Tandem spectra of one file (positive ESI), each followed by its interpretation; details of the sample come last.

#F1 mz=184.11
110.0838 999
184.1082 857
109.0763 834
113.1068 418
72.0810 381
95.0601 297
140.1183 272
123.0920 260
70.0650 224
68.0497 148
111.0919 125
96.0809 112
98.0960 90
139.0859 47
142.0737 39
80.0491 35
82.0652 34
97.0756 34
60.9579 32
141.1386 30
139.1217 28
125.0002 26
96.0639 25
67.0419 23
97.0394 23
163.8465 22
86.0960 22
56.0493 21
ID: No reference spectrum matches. No formula scored well. Low-mass fragments fit 140.1183 C7H14N3+, 123.0920 C7H11N2+, 111.0919 C6H11N2+, 109.0763 C6H9N2+, 96.0809 C6H10N+, 72.0810 C4H10N+, 70.0650 C4H8N+, 68.0497 C4H6N+. Often a marker: 70.0650 (proline immonium); isomers are possible. RT 12.1 min.

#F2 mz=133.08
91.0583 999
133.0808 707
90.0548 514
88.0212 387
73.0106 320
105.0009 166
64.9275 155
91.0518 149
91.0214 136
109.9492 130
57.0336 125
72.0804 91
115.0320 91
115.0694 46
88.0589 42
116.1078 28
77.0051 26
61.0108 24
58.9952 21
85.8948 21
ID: Composition C4H10N3O2+; not identified further. The selected precursor is its M+1 isotope peak. RT 12.0 min.

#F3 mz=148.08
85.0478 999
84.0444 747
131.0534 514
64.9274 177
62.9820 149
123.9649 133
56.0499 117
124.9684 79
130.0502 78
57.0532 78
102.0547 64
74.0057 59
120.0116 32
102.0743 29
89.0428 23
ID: Ion formula probably C5H11N2O3+. The selected precursor is its M+1 isotope peak. RT 12.2 min.

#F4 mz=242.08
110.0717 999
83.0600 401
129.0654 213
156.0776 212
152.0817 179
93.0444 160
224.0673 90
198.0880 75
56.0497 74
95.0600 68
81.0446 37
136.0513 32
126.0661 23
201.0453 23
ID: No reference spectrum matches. No formula scored well. Low-mass fragments fit 152.0817 C7H10N3O+, 110.0717 C5H8N3+, 95.0600 C5H7N2+, 93.0444 C5H5N2+, 83.0600 C4H7N2+, 56.0497 C3H6N+. Often a marker: 110.0717 (histidine immonium); isomers are possible. RT 12.0 min.

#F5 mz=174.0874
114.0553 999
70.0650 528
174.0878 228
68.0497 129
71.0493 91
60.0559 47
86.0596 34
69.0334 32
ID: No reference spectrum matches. No formula scored well. Low-mass fragments fit 114.0553 C5H8NO2+, 71.0493 C4H7O+, 70.0650 C4H8N+, 68.0497 C4H6N+. Often a marker: 70.0650 (proline immonium); isomers are possible. RT 12.1 min.

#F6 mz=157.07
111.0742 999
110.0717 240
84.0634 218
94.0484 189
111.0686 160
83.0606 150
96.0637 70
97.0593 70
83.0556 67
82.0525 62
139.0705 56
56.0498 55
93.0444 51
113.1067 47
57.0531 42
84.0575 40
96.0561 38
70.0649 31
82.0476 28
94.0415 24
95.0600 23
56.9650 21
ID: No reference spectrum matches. No formula scored well. RT 12.0 min.

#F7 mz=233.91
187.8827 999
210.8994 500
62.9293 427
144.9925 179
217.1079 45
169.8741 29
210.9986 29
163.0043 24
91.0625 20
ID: Reads as inorganic or metal-containing ion. RT 12.2 min.

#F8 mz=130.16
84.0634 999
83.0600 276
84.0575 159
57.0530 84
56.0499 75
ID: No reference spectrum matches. No formula scored well. RT 12.1 min.

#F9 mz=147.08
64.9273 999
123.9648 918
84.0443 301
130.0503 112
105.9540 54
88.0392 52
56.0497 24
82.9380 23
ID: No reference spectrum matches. No formula scored well. RT 12.1 min.

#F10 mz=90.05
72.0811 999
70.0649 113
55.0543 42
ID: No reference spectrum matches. No formula scored well. RT 12.1 min.

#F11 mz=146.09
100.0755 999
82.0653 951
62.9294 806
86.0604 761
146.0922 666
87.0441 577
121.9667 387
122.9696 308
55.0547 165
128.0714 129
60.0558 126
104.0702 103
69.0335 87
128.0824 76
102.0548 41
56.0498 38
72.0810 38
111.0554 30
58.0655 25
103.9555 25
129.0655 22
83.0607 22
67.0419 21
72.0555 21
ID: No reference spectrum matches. No formula scored well. Low-mass fragments fit 104.0702 C4H10NO2+. RT 12.1 min.

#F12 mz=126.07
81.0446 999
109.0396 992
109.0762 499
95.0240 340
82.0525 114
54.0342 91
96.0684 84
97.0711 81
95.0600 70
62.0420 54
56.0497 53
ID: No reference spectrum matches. No formula scored well. RT 12.1 min.

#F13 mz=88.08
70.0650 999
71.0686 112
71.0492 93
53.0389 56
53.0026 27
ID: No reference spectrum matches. No formula scored well. RT 12.2 min.

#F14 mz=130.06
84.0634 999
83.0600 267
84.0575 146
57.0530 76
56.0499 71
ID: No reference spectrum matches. No formula scored well. Low-mass fragments fit 83.0600 C4H7N2+, 56.0499 C3H6N+. RT 12.1 min.

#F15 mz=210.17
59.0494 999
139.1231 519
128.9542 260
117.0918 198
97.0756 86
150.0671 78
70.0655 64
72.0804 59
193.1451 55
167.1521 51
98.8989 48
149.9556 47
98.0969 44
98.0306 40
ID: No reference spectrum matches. No formula scored well. Low-mass fragments fit 139.1231 C8H15N2+, 97.0756 C5H9N2+. RT 12.1 min.

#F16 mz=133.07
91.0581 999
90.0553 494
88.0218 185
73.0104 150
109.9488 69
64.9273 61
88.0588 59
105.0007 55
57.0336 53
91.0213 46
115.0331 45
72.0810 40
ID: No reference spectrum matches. No formula scored well. Low-mass fragments fit 57.0336 C3H5O+. RT 12.0 min.

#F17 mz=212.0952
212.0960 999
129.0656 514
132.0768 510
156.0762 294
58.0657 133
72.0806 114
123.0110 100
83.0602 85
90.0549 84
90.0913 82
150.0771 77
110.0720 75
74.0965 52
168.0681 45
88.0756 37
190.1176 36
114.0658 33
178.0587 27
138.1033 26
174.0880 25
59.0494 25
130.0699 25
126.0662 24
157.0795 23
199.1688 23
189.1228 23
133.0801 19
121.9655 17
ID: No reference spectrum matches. No formula scored well. Low-mass fragments fit 150.0771 C6H8N5+, 90.0913 C4H12NO+, 90.0549 C3H8NO2+, 88.0756 C4H10NO+, 83.0602 C4H7N2+, 74.0965 C4H12N+, 72.0806 C4H10N+, 58.0657 C3H8N+. RT 12.1 min.

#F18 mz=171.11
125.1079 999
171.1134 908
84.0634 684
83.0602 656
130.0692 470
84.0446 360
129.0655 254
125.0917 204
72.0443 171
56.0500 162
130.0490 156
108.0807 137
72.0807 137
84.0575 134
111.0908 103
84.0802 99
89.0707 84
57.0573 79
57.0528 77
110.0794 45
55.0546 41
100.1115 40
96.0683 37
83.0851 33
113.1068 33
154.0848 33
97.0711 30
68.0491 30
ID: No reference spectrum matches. No formula scored well. Low-mass fragments fit 89.0707 C3H9N2O+, 72.0807 C4H10N+. RT 12.1 min.

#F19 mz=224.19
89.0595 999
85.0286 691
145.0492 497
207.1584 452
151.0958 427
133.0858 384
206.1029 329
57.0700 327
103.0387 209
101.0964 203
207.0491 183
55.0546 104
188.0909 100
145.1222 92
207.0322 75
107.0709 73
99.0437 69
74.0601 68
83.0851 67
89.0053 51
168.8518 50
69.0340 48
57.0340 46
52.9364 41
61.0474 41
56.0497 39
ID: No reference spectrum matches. No formula scored well. RT 12.1 min.

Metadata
Organism: Homo sapiens
MS platform: Q Exactive
Clinical group: resistant hypertension patients
Method: pHILIC, Q Exactive, positive mode MS/MS
Smoking: ExSmoker
Extract: chloroform/methanol/water (1:3:1)
Material: urine
Project: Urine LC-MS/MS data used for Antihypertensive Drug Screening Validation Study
